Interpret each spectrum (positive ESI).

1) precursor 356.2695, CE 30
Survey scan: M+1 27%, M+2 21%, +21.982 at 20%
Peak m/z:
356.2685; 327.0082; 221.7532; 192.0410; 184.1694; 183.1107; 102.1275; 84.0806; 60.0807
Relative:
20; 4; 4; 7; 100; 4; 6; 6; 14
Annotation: Formula candidates: C22H34N3O+ (score 0.80, explains 68%). Top candidate: [M+H]+ of C22H33N3O. Under C22H34N3O+: peaks explained: 184.1694 C11H22NO+, 102.1275 C6H16N+, 84.0806 C5H10N+, 60.0807 C3H10N+. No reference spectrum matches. RT = 44 s

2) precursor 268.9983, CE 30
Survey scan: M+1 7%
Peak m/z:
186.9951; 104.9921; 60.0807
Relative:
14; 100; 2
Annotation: Reads as salt cluster ion (C6H9O6Na4+). This scan alone may not settle the call. (p = 0.95). RT = 45 s

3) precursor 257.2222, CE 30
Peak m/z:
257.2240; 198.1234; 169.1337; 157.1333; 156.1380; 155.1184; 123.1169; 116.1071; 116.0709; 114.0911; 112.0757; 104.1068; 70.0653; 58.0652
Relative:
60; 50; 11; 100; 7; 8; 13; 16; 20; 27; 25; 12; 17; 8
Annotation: Small ions: 169.1337 C9H17N2O+, 157.1333 C8H17N2O+, 123.1169 C9H15+, 116.1071 C6H14NO+, 114.0911 C6H12NO+, 112.0757 C6H10NO+, 104.1068 C5H14NO+, 70.0653 C4H8N+. Possible markers: 70.0653 (proline immonium). No confident formula. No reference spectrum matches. The spectrum may be mixed. RT = 43 s

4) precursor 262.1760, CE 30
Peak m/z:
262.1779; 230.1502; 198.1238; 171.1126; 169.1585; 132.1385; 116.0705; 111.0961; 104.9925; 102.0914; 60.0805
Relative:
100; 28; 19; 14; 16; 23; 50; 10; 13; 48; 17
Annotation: Losses from the precursor: CH4O to 230.1502. Small ions: 171.1126 C8H15N2O2+, 169.1585 C11H21O+, 116.0705 C5H10NO2+, 102.0914 C5H12NO+, 60.0805 C3H10N+. No confident formula. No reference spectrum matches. The spectrum may be mixed. RT = 43 s

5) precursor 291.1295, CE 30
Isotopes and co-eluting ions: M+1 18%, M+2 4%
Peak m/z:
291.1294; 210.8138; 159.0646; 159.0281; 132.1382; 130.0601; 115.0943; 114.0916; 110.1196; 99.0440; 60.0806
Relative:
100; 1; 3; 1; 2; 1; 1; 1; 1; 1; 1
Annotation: Formula candidates: C10H19N4O6+ (score 0.66, explains 60%). Top candidate: [M+H]+ of C10H18N4O6. Under C10H19N4O6+: fragments: 159.0646 C7H11O4+, 159.0281 C6H7O5+, 132.1382 C7H18NO+, 130.0601 C4H8N3O2+, 99.0440 C5H7O2+, 60.0806 C3H10N+. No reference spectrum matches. RT = 42 s

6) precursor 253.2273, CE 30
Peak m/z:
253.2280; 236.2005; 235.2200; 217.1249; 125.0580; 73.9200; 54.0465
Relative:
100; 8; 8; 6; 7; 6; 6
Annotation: Losses from the precursor: NH3 to 236.2005. Composition C15H29N2O+; not identified further. This scan alone may not settle the call. The spectrum may be mixed. RT = 44 s

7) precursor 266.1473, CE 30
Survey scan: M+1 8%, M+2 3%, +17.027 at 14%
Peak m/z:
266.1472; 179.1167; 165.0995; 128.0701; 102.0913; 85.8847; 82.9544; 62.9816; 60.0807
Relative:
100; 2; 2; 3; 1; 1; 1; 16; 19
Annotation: Small ions: 128.0701 C6H10NO2+, 102.0913 C5H12NO+, 60.0807 C3H10N+. No confident formula. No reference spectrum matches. RT = 45 s

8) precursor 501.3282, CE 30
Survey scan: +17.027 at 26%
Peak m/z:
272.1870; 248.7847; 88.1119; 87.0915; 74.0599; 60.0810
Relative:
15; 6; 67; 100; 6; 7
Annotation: Small ions: 88.1119 C5H14N+, 87.0915 C4H11N2+, 74.0599 C3H8NO+, 60.0810 C3H10N+. Formula candidates: C24H45N4O7+ (score 0.17, explains 92%). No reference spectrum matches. RT = 43 s

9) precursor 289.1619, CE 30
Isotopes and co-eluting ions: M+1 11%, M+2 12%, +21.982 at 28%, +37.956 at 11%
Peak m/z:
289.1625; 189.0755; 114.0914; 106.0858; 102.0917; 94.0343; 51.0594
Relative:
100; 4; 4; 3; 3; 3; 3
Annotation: Composition C12H26NaO6+; not identified further. Another ion of the same compound would help confirm this. RT = 44 s

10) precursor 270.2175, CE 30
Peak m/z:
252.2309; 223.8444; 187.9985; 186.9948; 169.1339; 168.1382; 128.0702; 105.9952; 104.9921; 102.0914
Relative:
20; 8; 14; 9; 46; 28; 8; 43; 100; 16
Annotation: Small ions: 168.1382 C10H18NO+, 128.0702 C6H10NO2+, 102.0914 C5H12NO+. No confident formula. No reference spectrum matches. The spectrum may be mixed. RT = 44 s

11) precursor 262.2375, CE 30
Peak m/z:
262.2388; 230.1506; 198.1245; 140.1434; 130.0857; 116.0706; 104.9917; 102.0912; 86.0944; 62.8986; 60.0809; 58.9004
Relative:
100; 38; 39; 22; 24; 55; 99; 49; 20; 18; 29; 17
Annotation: Small ions: 102.0912 C5H12NO+, 60.0809 C3H10N+. No confident formula. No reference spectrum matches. The spectrum may be mixed. RT = 44 s

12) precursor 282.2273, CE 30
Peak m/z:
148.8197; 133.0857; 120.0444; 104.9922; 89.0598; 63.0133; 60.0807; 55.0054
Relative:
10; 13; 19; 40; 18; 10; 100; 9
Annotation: Small ions: 60.0807 C3H10N+. No confident formula. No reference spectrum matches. The spectrum may be mixed. RT = 44 s

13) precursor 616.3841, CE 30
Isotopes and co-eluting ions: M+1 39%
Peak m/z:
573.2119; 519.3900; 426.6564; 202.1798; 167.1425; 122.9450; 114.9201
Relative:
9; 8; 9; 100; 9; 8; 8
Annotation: Formula candidates: C35H54NO8+ (score 0.53, explains 57%). Under C35H54NO8+: assigned ions: 202.1798 C11H24NO2+, 167.1425 C11H19O+. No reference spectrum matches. RT = 44 s

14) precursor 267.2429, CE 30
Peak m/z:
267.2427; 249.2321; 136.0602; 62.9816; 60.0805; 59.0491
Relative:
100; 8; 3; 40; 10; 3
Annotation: Small ions: 60.0805 C3H10N+, 59.0491 C3H7O+. No confident formula. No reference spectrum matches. The spectrum may be mixed. RT = 44 s

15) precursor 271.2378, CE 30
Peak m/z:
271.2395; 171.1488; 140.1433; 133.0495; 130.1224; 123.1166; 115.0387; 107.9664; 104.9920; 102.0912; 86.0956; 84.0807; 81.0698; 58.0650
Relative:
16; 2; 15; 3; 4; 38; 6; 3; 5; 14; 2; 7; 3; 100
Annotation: Fragments: 140.1433 C9H18N+, 123.1166 C9H15+, 102.0912 C5H12NO+, 84.0807 C5H10N+, 58.0650 C3H8N+. C15H31N2O2+; most likely C15H30N2O2 as [M+H]+. No structure assigned. (p = 0.89) The spectrum may be mixed. RT = 44 s

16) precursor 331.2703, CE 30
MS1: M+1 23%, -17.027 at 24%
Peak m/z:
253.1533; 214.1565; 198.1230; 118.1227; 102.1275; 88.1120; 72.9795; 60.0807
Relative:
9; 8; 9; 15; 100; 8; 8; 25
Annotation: Formula candidates: C16H35N4O3+ (score 0.78, explains 73%). Top candidate: [M+H]+ of C16H34N4O3. Under C16H35N4O3+: assigned ions: 102.1275 C6H16N+, 60.0807 C3H10N+. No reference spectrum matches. RT = 42 s

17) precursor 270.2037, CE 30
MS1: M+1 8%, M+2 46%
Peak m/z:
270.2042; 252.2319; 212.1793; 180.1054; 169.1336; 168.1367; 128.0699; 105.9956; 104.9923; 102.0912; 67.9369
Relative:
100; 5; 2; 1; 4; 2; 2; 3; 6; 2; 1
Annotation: Small ions: 128.0699 C6H10NO2+, 102.0912 C5H12NO+. No confident formula. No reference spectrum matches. RT = 45 s

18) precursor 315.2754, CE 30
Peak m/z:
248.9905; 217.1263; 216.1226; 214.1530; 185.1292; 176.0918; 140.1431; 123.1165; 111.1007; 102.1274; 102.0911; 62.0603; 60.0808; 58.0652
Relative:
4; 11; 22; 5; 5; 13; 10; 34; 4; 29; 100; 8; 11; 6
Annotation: Formula candidates: C16H35N4O2+ (score 0.67, explains 62%). Top candidate: [M+H]+ of C16H34N4O2. Under C16H35N4O2+: fragments: 123.1165 C9H15+, 102.1274 C6H16N+, 102.0911 C5H12NO+, 60.0808 C3H10N+. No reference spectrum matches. The spectrum may be mixed. RT = 43 s

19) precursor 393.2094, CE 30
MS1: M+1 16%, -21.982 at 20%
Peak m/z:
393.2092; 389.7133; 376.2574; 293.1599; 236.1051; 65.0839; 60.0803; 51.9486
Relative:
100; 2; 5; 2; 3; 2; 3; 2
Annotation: Composition C16H34NaO9+; not identified further. Another ion of the same compound would help confirm this. RT = 43 s

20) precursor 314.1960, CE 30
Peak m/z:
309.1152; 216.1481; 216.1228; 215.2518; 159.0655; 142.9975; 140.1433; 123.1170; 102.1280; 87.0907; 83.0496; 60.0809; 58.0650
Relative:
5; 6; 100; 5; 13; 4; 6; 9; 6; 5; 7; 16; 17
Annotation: Assigned ions: 216.1228 C10H18NO4+, 159.0655 C7H11O4+, 60.0809 C3H10N+, 58.0650 C3H8N+. Ion formula probably C16H28NO5+. (p = 0.90) The spectrum may be mixed. RT = 44 s

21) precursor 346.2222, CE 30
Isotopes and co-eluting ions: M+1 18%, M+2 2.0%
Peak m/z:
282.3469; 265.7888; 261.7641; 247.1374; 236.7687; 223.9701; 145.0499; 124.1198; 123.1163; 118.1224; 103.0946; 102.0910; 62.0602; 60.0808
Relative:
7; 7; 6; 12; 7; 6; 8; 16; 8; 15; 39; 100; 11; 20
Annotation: Ion formula probably C17H32NO6+. (p = 0.60). RT = 42 s

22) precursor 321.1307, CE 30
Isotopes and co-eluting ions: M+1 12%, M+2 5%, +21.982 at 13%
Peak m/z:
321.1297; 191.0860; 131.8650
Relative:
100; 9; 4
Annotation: Composition C12H26KO7+; not identified further. Another ion of the same compound would help confirm this. RT = 44 s

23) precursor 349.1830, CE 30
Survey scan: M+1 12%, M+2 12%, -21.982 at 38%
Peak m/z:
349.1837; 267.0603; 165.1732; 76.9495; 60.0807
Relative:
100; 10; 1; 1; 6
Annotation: Composition C14H30NaO8+; not identified further. Another ion of the same compound would help confirm this. RT = 42 s

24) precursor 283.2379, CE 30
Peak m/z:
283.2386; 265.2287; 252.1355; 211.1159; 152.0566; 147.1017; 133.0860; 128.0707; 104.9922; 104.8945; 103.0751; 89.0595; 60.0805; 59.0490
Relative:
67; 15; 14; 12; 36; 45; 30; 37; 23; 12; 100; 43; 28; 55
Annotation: Ion formula probably C16H31N2O2+. Another ion of the same compound would help confirm this. (p = 0.72) The spectrum may be mixed. RT = 45 s

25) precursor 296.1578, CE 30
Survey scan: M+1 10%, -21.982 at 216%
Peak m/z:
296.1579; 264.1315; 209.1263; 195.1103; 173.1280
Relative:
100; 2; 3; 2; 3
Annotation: Losses from the precursor: CH4O to 264.1315. Peaks explained: 264.1315 C11H19N3NaO3+, 209.1263 C9H18N2NaO2+, 195.1103 C8H16N2NaO2+, 173.1280 C8H17N2O2+. Ion formula probably C12H23N3NaO4+. (p = 0.54). RT = 45 s

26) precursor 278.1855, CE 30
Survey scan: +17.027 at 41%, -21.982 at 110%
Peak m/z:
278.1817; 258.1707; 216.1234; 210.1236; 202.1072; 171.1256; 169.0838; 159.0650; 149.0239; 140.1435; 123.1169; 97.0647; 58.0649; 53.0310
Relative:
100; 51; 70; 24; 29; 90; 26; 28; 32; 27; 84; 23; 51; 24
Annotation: Losses from the precursor: C5H8 to 210.1236. Small ions: 140.1435 C9H18N+, 123.1169 C9H15+, 97.0647 C6H9O+, 58.0649 C3H8N+. No confident formula. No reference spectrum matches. RT = 44 s

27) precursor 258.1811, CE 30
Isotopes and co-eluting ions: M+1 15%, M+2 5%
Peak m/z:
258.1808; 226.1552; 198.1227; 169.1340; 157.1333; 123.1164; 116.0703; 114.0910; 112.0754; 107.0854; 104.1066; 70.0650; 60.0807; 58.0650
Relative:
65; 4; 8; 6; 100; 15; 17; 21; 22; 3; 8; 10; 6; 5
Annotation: Peaks explained: 157.1333 C8H17N2O+, 116.0703 C5H10NO2+, 114.0910 C6H12NO+, 112.0754 C6H10NO+. Ion formula probably C12H24N3O3+. (p = 0.77). RT = 42 s

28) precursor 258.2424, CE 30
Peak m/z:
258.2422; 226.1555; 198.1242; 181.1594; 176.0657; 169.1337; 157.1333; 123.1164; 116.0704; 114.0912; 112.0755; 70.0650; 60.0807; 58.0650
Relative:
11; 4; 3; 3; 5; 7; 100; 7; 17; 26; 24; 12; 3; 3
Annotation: Ion formula probably C15H32NO2+. This scan alone may not settle the call. The spectrum may be mixed. RT = 44 s

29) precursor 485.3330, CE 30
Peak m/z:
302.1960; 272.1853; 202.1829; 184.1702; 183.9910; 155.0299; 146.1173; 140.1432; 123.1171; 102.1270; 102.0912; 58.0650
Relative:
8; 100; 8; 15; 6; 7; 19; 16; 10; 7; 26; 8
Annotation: Small ions: 146.1173 C7H16NO2+, 140.1432 C9H18N+, 102.0912 C5H12NO+, 58.0650 C3H8N+. Formula candidates: C24H45N4O6+ (score 0.28, explains 68%). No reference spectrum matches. RT = 42 s

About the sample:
Mass spectrometer: Thermo Orbitrap ID-X Tribrid
Method: positive mode lipidomics, C18
Run type: pooled QC
This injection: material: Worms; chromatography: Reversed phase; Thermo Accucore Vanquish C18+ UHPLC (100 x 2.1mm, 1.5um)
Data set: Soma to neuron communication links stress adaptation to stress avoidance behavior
